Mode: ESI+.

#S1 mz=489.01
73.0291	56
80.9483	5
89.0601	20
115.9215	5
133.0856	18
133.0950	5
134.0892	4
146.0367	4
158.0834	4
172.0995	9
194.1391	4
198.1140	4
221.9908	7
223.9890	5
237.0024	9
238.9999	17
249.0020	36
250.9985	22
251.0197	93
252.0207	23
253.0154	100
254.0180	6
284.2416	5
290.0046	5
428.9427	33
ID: Small ions: 89.0601 C4H9O2+, 73.0291 C3H5O2+. No confident formula. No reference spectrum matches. Retention 10.0 min.

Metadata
Sample origin: Theonella swinhoei
Instrument: Q Exactive
Preparation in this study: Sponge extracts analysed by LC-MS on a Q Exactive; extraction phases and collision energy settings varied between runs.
This injection: material: sponge tissue
Title: Theonella swinhoei (white chemotype)
